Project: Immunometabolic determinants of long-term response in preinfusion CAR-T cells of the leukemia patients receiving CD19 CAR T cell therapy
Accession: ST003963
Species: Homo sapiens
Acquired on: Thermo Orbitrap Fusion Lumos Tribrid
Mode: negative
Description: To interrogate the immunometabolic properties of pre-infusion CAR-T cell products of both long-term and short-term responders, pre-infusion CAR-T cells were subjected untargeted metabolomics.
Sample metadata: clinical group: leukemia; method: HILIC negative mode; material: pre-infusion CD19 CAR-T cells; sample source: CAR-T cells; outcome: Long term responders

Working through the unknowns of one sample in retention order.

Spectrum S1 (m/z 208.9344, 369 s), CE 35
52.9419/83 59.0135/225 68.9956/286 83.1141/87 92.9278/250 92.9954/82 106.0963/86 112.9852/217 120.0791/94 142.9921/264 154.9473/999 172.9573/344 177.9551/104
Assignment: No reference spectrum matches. No formula scored well. Losses from the precursor: HCl to 172.9573.

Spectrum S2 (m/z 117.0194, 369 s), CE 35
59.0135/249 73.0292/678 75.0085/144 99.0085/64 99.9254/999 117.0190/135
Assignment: [M-H]- of C4H6O4; best candidate, uncertain: Succinic acid, O=C(O)CCC(=O)O. The spectrum may be mixed.
Ranked candidates for C4H6O4 [M-H]-: Succinic acid, O=C(O)CCC(=O)O 0.63; none of these 0.37

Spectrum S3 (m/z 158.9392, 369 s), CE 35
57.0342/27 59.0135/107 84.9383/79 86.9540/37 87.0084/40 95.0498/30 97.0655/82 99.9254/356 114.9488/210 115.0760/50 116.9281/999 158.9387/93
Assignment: Reads as inorganic or metal-containing ion.

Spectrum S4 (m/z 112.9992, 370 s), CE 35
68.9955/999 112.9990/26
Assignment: Tentative composition C3HN2O3-. A better scan would help confirm this. Much of the strong signal is not assigned to this ion. The spectrum may be mixed.

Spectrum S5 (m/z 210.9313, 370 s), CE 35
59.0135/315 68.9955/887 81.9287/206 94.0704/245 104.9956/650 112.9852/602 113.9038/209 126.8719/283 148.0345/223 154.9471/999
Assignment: Reads as inorganic or metal-containing ion. A better scan would help confirm this.

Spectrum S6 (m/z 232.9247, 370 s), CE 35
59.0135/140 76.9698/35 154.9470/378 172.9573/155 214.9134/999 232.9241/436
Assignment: Reads as inorganic or metal-containing ion.

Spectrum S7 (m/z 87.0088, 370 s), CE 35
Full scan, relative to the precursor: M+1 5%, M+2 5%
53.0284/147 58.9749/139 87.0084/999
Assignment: The ion is C3H3O3-. A better scan would help confirm this.

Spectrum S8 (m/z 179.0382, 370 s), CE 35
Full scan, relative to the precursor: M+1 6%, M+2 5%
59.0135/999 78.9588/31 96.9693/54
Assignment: Tentative composition C6H11O4S-.

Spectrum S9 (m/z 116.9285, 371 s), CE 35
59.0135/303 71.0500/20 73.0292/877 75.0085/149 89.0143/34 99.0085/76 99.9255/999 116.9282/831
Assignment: Reads as inorganic or metal-containing ion. A better scan would help confirm this. The spectrum may be mixed.

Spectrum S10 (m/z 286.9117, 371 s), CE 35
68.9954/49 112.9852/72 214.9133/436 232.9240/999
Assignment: Reads as inorganic or metal-containing ion.

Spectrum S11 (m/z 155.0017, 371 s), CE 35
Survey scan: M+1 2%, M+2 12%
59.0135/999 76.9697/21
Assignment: Tentative composition C3H7O5S-. The call may need more than this one scan.
Ranked candidates for C3H8O5S [M-H]-: LLQ, O=S(=O)(O)CC(O)CO 0.45; 2,2-dihydroxypropane-1-sulfonic acid, CC(O)(O)CS(=O)(=O)O 0.03; none of these 0.52

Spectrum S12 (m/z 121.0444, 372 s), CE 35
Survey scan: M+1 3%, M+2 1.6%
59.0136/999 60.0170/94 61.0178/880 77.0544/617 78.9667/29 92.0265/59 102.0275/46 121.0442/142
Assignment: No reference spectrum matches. No formula scored well. Losses from the precursor: CO2 to 77.0544.

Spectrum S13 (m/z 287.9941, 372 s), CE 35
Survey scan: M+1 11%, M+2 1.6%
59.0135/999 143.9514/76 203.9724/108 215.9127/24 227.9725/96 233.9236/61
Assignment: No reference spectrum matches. Ranked ion formulas (unconfirmed): C8H8N3O5P2- (79% of fragment height). Small ions: 59.0135 C2H3O2-.

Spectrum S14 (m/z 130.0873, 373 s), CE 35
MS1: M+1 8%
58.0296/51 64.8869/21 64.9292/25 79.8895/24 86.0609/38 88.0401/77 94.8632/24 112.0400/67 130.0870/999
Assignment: The ion is C6H12NO2-. A better scan would help confirm this.

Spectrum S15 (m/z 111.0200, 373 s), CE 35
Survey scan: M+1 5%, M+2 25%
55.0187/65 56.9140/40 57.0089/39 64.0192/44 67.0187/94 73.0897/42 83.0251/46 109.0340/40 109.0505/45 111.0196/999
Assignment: C4H3N2O2-; most likely C4H4N2O2 as [M-H]-. No structure assigned.

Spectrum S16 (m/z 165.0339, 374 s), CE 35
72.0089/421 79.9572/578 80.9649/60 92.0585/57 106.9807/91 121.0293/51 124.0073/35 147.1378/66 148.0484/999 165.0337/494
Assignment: C4H9N2O3S-; most likely C4H10N2O3S as [M-H]-. No structure assigned. The spectrum may be mixed.

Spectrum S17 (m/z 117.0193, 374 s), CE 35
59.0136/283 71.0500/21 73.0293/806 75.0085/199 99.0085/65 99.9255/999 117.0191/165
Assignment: [M-H]- of C4H6O4; best candidate, uncertain: Succinic acid, O=C(O)CCC(=O)O. The spectrum may be mixed.
Ranked candidates for C4H6O4 [M-H]-: Succinic acid, O=C(O)CCC(=O)O 0.63; none of these 0.37

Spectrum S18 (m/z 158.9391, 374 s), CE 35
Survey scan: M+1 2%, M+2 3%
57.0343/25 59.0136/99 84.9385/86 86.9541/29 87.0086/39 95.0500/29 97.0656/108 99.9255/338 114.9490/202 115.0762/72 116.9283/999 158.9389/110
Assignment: Reads as inorganic or metal-containing ion.

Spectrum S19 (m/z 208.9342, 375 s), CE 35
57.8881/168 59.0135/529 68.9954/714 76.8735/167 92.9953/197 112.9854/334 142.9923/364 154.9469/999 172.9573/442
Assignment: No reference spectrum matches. No formula scored well. Losses from the precursor: HCl to 172.9573.
